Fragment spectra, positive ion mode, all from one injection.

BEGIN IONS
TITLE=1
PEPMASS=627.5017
95.089 22
107.087 19 C8H11+
109.101 37 C8H13+
123.120 19
135.115 25
147.120 19
149.130 28
161.134 17
163.147 22
173.130 13
175.144 11
176.152 14
177.165 31 C13H21+
189.163 11 C14H21+
190.166 11
191.180 17
192.184 13
193.198 11
203.175 17
205.192 26
217.193 23 C16H25+
219.213 22 C16H27+
231.211 13 C17H27+
270.243 12
285.254 12 C21H33+
328.310 14
339.304 12 C25H39+
395.360 11
397.385 19 C29H49+
409.380 100 C30H49+
410.383 56
411.386 19
427.391 43 C30H51O+
428.399 13
585.420 13
589.435 14
END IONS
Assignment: Best ion formula, uncertain: C40H67O5+. It comes off at 1070 s.

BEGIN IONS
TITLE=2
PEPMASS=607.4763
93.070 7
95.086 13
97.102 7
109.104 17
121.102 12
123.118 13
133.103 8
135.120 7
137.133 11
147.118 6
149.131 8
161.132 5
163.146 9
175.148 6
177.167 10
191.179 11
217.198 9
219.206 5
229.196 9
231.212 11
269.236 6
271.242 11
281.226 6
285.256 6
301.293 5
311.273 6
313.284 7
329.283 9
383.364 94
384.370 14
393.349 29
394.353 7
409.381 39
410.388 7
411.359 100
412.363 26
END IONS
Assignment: By mass alone: 137.133 C10H17+, 97.102 C7H13+, 95.086 C7H11+. No confident formula. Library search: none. It comes off at 1089 s.

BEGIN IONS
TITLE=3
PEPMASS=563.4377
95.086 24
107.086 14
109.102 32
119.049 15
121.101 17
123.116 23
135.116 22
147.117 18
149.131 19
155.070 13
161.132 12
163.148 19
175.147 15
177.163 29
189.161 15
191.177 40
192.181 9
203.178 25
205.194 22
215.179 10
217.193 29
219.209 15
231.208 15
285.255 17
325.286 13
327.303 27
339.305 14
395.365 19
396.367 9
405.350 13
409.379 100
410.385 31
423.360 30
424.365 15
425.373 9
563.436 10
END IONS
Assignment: By mass alone: 109.102 C8H13+, 107.086 C8H11+, 95.086 C7H11+. No confident formula. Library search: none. It comes off at 1057 s.

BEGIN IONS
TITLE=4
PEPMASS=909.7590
95.087 3
109.102 4
135.116 2
149.131 4
163.148 3
177.163 8 C13H21+
189.163 4 C14H21+
191.179 41
192.183 6
203.179 7 C15H23+
205.194 6 C15H25+
217.194 5 C16H25+
219.211 2
313.285 5
395.367 100
396.369 31
397.373 3
455.389 10 C31H51O2+
456.391 3
746.668 2
END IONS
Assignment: Best ion formula, uncertain: C57H101N2O6+. This ion alone may not settle the call. It comes off at 1082 s.

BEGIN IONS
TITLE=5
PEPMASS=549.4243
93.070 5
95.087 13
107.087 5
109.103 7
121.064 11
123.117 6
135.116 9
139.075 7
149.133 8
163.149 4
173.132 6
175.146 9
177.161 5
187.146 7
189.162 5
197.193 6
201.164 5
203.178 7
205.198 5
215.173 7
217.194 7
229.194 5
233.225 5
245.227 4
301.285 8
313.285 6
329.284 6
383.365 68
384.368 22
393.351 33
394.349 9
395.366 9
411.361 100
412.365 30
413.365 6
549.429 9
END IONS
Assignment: By mass alone: 95.087 C7H11+. Candidate ion formulas, none certain: C32H57N2O5+ (93% of fragment height). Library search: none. It comes off at 1088 s.

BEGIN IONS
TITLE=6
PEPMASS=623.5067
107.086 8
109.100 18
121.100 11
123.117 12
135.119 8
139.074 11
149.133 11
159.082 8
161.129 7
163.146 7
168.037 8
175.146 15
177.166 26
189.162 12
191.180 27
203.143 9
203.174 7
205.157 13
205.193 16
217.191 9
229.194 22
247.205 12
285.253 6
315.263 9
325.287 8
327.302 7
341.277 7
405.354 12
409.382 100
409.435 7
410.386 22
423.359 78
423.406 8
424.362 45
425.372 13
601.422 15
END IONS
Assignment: By mass alone: 107.086 C8H11+. No confident formula. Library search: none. It comes off at 1084 s.

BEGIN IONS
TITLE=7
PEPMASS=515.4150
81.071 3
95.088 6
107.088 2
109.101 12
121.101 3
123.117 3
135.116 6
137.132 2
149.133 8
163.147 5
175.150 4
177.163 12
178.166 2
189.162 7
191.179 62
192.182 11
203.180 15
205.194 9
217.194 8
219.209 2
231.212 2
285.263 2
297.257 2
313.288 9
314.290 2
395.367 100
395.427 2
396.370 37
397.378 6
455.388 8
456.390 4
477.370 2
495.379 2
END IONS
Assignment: Candidate ion formulas, none certain: C33H55O4+ (89% of fragment height); C30H59O4S+ (89% of fragment height). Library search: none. It comes off at 1082 s.

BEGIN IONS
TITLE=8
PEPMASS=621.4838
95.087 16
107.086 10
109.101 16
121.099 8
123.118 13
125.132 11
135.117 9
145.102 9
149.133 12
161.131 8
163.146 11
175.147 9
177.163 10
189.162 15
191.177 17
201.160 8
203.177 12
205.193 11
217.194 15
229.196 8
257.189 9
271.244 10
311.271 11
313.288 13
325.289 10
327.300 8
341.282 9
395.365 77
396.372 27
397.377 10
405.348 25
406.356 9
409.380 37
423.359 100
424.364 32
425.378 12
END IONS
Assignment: By mass alone: 125.132 C9H17+, 107.086 C8H11+. Candidate ion formulas, none certain: C41H65O4+ (96% of fragment height). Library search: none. It comes off at 1061 s.

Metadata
Source given for the study: eudicotyledons
Mass spectrometer: Maxis II q-TOF
Preparation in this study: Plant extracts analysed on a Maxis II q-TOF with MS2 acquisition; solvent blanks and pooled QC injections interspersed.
Dataset: Various plant parts
Keywords: Euphorbia, LC-MS
Accession: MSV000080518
